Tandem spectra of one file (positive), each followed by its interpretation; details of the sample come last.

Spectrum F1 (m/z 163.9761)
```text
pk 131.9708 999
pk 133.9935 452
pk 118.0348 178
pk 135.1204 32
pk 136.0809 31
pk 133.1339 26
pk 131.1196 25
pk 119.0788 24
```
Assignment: Likely inorganic or metal-containing ion. A better scan would help confirm this. Estimated probability 0.59. RT 1019 s.

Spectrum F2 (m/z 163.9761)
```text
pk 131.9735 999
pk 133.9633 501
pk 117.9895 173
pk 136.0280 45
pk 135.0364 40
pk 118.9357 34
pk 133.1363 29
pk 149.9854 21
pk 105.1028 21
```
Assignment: Likely inorganic or metal-containing ion. A better scan would help confirm this. Estimated probability 0.69. RT 1020 s.

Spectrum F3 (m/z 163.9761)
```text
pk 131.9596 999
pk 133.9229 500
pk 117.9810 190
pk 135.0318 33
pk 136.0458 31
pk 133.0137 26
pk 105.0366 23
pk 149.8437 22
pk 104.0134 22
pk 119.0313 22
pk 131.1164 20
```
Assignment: Reads as iron adduct ion (FeC3H8O4+). A better scan would help confirm this. Estimated probability 0.83. RT 1021 s.

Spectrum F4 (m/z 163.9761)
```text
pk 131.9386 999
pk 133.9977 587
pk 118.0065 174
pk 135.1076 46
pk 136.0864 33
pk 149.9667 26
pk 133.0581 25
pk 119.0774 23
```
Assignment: Likely inorganic or metal-containing ion. A better scan would help confirm this. Estimated probability 0.69. RT 1022 s.

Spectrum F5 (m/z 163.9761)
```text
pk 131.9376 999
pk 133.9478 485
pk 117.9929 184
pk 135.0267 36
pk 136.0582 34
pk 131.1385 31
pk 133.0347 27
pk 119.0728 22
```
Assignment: Likely inorganic or metal-containing ion. A better scan would help confirm this. Estimated probability 0.69. RT 1023 s.

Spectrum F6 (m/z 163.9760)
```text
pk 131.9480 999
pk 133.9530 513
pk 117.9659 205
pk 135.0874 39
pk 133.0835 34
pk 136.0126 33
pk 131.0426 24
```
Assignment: Likely inorganic or metal-containing ion. Estimated probability 0.80. RT 1024 s.

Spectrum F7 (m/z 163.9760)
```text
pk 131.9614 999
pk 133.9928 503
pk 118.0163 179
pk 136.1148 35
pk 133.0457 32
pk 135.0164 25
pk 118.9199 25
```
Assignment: Likely inorganic or metal-containing ion. A better scan would help confirm this. Estimated probability 0.69. RT 1025 s.

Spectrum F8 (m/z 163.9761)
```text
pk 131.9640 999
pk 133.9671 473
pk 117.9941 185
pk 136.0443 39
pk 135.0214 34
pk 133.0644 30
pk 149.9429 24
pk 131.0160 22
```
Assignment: Likely inorganic or metal-containing ion. A better scan would help confirm this. Estimated probability 0.68. RT 1026 s.

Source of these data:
Acquired on: LTQ Orbitrap Velos (Thermo Scientific)
Run type: pooled QC
Study: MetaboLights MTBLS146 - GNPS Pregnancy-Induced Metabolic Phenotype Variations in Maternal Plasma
